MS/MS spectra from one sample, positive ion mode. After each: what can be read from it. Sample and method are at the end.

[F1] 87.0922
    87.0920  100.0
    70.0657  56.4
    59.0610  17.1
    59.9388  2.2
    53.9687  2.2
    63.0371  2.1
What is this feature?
Mass differences fit NH3 to 70.0657, C2H4 to 59.0610. Likely formula C4H10N2 ([M+H]+, ion C4H11N2+). Elutes at 538 s.
Ranked candidates for C4H10N2 [M+H]+: 3-iminobutan-2-amine, CC(=N)C(C)N 0.07; 2-methylcyclopropane-1,1-diamine, CC1CC1(N)N 0.03; none of these 0.90

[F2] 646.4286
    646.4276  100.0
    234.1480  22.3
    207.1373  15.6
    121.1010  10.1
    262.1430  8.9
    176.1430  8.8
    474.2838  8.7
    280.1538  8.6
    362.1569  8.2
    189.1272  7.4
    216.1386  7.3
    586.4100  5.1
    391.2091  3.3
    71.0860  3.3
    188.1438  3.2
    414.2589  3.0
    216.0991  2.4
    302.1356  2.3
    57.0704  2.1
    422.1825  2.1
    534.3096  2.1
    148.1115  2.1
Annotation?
Mass differences fit C2H4O2 to 586.4100. Tentative composition C35H61NNaO8+. This scan alone may not settle the call. Elutes at 538 s.

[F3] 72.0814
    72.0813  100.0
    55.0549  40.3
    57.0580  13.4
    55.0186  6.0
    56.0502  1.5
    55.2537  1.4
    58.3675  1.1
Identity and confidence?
Mass differences fit NH3 to 55.0549. Tentative composition C4H10N+. Elutes at 539 s.

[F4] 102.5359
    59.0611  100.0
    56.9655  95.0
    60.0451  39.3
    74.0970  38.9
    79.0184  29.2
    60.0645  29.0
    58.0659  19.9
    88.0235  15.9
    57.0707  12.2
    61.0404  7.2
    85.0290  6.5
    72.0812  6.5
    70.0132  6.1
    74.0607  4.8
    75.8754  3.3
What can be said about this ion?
Unassigned. Elutes at 540 s.

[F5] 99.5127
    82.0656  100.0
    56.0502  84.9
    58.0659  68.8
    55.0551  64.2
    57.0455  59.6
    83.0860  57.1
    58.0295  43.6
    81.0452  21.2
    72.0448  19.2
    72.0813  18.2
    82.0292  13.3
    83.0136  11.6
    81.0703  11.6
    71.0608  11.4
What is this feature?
Not annotated. Elutes at 540 s.

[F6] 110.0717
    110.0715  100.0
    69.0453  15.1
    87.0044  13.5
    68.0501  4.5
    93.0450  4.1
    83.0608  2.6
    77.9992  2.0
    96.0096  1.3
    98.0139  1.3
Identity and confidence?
Mass differences fit NH3 to 93.0450, HCN to 83.0608. Tentative composition C5H8N3+. Elutes at 541 s.

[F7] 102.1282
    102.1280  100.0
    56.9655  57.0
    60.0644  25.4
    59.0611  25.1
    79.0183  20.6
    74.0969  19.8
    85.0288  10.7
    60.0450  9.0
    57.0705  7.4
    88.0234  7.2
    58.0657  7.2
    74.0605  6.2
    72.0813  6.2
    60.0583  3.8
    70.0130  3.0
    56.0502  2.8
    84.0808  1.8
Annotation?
Mass differences fit C2H4 to 74.0969, C2H7N to 57.0705. Main product ions: 74.0969 C4H12N+, 58.0657 C3H8N+, 57.0705 C4H9+. Tentative composition C6H16N+. Elutes at 541 s.

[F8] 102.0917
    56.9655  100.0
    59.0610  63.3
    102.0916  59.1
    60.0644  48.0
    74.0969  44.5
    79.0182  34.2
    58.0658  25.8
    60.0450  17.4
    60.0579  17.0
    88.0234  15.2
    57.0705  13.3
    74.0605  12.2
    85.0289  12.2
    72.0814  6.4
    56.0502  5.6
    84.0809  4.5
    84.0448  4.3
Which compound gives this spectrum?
Mass differences fit CO to 74.0969, C2H4 to 74.0605, C3H6 to 60.0450, CH3NO to 57.0705. Assigned ions: 74.0969 C4H12N+, 60.0450 C2H6NO+, 58.0658 C3H8N+, 57.0705 C4H9+. Composition C5H12NO+; not identified further. Elutes at 545 s.

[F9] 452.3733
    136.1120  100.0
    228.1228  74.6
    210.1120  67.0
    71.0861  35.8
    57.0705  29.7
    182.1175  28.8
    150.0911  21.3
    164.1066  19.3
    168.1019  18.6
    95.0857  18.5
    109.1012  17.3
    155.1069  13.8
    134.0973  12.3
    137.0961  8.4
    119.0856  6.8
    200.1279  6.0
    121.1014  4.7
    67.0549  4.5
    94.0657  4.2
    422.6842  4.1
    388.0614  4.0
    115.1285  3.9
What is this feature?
Tentative composition C27H50NO4+. Elutes at 546 s.

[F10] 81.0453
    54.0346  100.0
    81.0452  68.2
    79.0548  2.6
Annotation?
Mass differences fit HCN to 54.0346. Tentative composition C4H5N2+. Elutes at 547 s.
Ranked candidates for C4H4N2 [M+H]+: Pyrimidine, c1cncnc1 0.41; none of these 0.59

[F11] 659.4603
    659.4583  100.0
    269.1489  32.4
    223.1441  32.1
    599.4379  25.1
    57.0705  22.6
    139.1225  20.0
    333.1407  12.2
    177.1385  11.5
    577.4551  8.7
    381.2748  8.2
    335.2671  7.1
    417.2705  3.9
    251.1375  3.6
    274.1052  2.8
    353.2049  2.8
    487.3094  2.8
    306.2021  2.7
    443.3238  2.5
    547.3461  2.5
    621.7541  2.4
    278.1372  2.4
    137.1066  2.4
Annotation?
Mass differences fit C2H4O2 to 599.4379. Peaks explained: 599.4379 C34H60N2NaO5+, 335.2671 C18H36N2NaO2+, 223.1441 C12H19N2O2+, 177.1385 C11H17N2+, 139.1225 C8H15N2+, 57.0705 C4H9+. Tentative composition C36H64N2NaO7+. Elutes at 549 s.

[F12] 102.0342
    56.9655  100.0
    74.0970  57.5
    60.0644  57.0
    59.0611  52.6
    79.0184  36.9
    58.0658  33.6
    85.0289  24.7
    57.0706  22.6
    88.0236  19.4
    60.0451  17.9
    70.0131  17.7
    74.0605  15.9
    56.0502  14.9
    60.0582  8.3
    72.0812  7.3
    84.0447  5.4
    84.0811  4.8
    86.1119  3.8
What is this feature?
Unassigned. Elutes at 549 s.

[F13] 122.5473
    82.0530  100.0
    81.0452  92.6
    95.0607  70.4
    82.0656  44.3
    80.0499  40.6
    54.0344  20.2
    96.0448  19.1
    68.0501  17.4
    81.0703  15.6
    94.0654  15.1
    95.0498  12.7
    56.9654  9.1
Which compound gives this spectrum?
No annotation. Elutes at 550 s.

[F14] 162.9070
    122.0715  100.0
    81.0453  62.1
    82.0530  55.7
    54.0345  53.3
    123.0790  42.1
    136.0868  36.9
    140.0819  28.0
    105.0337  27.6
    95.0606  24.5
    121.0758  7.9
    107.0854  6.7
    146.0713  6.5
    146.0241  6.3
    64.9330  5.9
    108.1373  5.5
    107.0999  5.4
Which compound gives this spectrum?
Unassigned. Elutes at 550 s.

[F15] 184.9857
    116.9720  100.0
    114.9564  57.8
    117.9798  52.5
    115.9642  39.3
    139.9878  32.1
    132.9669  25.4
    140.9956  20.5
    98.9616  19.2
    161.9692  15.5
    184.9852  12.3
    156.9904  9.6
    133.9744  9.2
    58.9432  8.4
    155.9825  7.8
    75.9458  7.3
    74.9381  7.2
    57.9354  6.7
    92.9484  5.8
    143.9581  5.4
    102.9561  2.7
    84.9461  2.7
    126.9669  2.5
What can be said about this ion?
Likely inorganic or metal-containing ion. Elutes at 552 s.

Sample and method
Mass spectrometer: Q Exactive Plus
Run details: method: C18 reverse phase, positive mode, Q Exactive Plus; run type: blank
Data set: Universtiy of Oklahoma USA soils 2019
